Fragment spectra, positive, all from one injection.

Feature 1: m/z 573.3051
m/z 98.9832 [3]; 155.0097 [13] <C3H8O5P+>; 173.0194 [3]; 239.2369 [5] <C16H31O+>; 261.0394 [3]; 313.2744 [100] <C19H37O3+>; 314.2774 [23]; 335.0741 [3]; 387.2906 [16]; 388.2953 [4].
Assignment: Probably LPI 16:0, C25H49O12P, as [M+H]+. Eluted at 6.7 min.

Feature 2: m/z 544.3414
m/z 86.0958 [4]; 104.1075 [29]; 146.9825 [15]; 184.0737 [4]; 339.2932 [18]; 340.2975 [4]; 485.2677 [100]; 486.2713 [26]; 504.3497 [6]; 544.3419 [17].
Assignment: The ion is C26H52NNaO7P+. Eluted at 7.2 min.

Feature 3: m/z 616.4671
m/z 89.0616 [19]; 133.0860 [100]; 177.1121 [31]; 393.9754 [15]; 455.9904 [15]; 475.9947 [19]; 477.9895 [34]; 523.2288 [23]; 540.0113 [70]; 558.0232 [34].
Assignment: Small ions: 133.0860 C6H13O3+. Eluted at 7.1 min.

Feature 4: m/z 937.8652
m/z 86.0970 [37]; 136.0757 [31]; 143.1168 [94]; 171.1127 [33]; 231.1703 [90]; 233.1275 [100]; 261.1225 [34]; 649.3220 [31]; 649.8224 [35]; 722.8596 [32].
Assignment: Small ions: 86.0970 C5H12N+. Eluted at 5.4 min.

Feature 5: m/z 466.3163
m/z 158.0795 [23] <C7H12NO3+ (piece *C(C)CCC(=O)NCC(=O)O)>; 199.1464 [20] <C15H19+>; 209.1311 [24] <C16H17+>; 213.1613 [22] <C16H21+>; 227.1428 [23] <C16H19O+>; 319.2436 [31]; 337.2522 [70] <C24H33O+>; 338.2555 [23]; 412.2845 [100] <C26H38NO3+ loss of 3 H2O>; 413.2881 [24].
Assignment: [M+H]+ of C26H43NO6, probably glycocholic acid, CC(CCC(=O)NCC(=O)O)C1CCC2C3C(O)CC4CC(O)CCC4(C)C3CC(O)C12C. Likely class: Steroids and steroid derivatives. Eluted at 5.3 min.
Possible structures for C26H43NO6 [M+H]+ (probability): glycocholic acid, CC(CCC(=O)NCC(=O)O)C1CCC2C3C(O)CC4CC(O)CCC4(C)C3CC(O)C12C: 0.87; something else: 0.13

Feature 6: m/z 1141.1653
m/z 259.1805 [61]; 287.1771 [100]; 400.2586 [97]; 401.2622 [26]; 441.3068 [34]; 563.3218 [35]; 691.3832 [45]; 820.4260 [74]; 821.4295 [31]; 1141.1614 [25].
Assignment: Tentative composition C60H37O24+. Some main peaks are unassigned, so the spectrum may be mixed. Eluted at 5.9 min.

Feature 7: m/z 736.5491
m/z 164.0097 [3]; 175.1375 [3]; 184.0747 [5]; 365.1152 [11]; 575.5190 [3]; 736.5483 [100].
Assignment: Tentative composition C39H79NO9P+. Eluted at 9.9 min.

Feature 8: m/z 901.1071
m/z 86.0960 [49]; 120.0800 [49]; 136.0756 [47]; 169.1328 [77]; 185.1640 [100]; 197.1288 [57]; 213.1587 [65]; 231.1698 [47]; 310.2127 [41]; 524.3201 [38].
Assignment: Small ions: 120.0800 C8H10N+, 86.0960 C5H12N+. Eluted at 5.6 min.

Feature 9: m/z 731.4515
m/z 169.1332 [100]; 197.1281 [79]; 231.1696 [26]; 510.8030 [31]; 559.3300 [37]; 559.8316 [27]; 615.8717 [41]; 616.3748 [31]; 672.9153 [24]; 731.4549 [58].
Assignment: Unknown. Eluted at 4.9 min.

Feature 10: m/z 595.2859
m/z 97.0996 [5] <C7H13+>; 149.1315 [4] <C11H17+>; 265.0075 [5] <C6H11NaO8P+>; 283.0147 [13]; 313.2741 [20] <C19H37O3+>; 339.2906 [100] <C21H39O3+>; 340.2968 [13]; 415.2217 [11] <C19H37NaO6P+>; 433.2309 [8] <C19H39NaO7P+>; 595.2871 [22] <C25H49NaO12P+ precursor>.
Assignment: Probably LPI 16:0, C25H49O12P, as [M+Na]+. This scan alone may not settle the call. Eluted at 6.8 min.

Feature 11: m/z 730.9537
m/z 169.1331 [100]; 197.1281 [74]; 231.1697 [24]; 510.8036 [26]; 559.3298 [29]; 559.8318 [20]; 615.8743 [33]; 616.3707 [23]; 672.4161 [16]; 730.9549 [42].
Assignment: No confident match or formula. Eluted at 4.9 min.

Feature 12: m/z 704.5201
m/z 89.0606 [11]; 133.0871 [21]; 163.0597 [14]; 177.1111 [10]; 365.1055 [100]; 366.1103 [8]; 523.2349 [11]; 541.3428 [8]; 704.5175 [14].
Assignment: Tentative composition C38H75NO8P+. The call may need more than this one scan. Eluted at 7.1 min.

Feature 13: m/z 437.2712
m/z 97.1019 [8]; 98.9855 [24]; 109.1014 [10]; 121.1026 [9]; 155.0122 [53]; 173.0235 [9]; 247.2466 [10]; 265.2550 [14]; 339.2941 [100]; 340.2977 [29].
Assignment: Losses from the precursor: H3PO4 to 339.2941. Small ions: 109.1014 C8H13+, 97.1019 C7H13+. Eluted at 7.6 min.

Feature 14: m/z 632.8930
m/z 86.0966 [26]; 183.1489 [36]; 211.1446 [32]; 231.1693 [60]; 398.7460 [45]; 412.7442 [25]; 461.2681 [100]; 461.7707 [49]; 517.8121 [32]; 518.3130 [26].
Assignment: Small ions: 86.0966 C5H12N+. Eluted at 4.8 min.

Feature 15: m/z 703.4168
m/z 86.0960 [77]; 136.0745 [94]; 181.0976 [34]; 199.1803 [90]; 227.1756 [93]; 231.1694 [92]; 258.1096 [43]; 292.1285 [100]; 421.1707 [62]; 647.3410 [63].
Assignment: Small ions: 86.0960 C5H12N+. Eluted at 5.1 min.

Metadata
Source given for the study: food metagenome
Mass spectrometer: maXis
Preparation in this study: Standard ethanol extraction of liquid foods; C18 reversed-phase UHPLC on a Bruker maXis Impact, positive polarity data-dependent MS/MS.
Extract: ethanol
Method: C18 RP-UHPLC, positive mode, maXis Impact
Project: GFOP - Food - Plate8 normalLQ
Keywords: Global FoodOmics, GFOP, food, beverage, liquid, metabolome
MassIVE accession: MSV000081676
